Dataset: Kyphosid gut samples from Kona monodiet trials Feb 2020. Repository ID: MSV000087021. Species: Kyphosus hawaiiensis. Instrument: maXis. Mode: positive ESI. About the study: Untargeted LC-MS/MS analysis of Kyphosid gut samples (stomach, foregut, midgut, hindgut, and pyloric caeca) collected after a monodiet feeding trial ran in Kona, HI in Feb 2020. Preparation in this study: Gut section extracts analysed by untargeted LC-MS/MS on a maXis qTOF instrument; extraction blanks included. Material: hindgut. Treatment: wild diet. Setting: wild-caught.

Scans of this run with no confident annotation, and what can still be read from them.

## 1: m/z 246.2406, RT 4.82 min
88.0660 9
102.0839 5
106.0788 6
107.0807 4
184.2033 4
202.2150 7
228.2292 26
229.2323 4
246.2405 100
Precursor loses H2O to 228.2292.

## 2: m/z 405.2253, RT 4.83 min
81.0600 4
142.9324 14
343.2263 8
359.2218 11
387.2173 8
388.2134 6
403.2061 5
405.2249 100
Tentative composition C21H34NaO6+. This scan alone may not settle the call.

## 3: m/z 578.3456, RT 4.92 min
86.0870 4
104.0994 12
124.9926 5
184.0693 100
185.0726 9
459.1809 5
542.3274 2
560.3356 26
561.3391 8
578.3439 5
Tentative composition C28H53NO9P+.

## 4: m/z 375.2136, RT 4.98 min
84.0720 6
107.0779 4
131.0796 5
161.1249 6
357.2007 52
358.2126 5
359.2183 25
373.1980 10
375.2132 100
Tentative composition C20H32NaO5+. This scan alone may not settle the call.

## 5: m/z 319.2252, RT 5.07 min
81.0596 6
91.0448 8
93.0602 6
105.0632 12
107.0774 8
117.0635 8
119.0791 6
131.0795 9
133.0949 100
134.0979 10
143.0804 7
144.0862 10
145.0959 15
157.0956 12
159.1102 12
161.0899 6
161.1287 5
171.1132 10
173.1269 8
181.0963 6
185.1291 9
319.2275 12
Tentative composition C20H31O3+. This scan alone may not settle the call. Much of the strong signal is not assigned to this ion.

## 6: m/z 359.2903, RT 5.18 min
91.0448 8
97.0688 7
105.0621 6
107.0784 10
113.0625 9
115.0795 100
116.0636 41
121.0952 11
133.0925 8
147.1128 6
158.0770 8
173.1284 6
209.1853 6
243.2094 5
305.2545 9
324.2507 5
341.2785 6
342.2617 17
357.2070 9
Tentative composition C19H39N2O4+. Much of the strong signal is not assigned to this ion.

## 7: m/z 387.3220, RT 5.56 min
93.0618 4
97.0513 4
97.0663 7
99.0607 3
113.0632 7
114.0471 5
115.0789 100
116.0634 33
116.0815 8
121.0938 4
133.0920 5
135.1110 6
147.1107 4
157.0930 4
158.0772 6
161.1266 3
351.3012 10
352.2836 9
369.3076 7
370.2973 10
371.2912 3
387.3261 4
Composition C21H43N2O4+; not identified further. This scan alone may not settle the call. Much of the strong signal is not assigned to this ion.

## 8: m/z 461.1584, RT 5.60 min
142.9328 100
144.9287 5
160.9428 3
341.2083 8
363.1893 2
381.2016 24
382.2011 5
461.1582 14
Tentative composition C18H26N6NaO5S+. Much of the strong signal is not assigned to this ion.

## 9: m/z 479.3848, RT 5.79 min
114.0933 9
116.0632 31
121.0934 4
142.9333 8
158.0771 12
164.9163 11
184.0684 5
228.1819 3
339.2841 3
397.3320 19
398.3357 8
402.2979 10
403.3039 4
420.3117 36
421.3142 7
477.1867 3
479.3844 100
Tentative composition C28H51N2O4+. This scan alone may not settle the call.

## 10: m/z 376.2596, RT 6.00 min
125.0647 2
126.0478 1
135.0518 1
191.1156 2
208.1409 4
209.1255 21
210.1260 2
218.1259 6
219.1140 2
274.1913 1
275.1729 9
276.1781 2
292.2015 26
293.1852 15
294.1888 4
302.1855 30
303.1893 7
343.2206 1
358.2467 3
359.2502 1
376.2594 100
[M+H]+ of C21H33N3O3, probably CC(C)(C)C(=O)Nc1cc(NC(=O)C(C)(C)C)cc(NC(=O)C(C)(C)C)c1. This scan alone may not settle the call.
Structure candidates for C21H33N3O3 [M+H]+, most likely first: CC(C)(C)C(=O)Nc1cc(NC(=O)C(C)(C)C)cc(NC(=O)C(C)(C)C)c1: 0.71 | not listed: 0.29
Peak assignments: 219.1140 C12H15N2O2+ (C9H19NO lost) | 274.1913 C16H24N3O+ (C5H10O2 lost) | 292.2015 C16H26N3O2+ (piece *Nc1cc(NC(=O)C(C)(C)C)cc(NC(=O)C(C)(C)C)c1) | 293.1852 C16H25N2O3+ (C5H9N lost) | 302.1855 C17H24N3O2+ (C4H10O lost) | 376.2594 precursor

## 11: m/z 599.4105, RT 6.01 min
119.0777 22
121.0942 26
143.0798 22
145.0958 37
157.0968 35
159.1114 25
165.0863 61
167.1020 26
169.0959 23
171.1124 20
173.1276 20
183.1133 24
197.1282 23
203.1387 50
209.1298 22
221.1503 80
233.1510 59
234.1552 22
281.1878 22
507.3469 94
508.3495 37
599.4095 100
Tentative composition C40H55O4+. This scan alone may not settle the call. Much of the strong signal is not assigned to this ion.

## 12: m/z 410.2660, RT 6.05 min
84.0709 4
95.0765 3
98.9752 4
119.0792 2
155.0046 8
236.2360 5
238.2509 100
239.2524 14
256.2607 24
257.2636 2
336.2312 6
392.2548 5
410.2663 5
Tentative composition C19H41NO6P+. This scan alone may not settle the call.

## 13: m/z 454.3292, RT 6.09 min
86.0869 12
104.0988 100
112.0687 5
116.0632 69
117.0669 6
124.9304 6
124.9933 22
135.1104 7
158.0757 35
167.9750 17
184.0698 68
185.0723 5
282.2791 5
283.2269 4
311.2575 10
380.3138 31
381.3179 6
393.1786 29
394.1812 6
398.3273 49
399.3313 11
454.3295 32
Composition C22H49NO6P+; not identified further. This scan alone may not settle the call. Much of the strong signal is not assigned to this ion.

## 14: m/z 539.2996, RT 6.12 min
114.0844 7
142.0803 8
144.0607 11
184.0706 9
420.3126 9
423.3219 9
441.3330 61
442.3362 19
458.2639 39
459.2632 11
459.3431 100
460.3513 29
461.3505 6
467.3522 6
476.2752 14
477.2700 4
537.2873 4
Likely formula C27H48O7S ([M+Na]+, ion C27H48NaO7S+). Likely class: Steroids and steroid derivatives.
Peak assignments: 441.3330 C27H46NaO3+ (H2O4S lost) | 459.3431 C27H48NaO4+ (SO3 lost)

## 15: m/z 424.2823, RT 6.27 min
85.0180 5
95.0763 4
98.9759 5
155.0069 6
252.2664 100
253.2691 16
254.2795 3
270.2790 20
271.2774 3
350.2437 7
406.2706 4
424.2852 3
Tentative composition C20H43NO6P+. This scan alone may not settle the call.
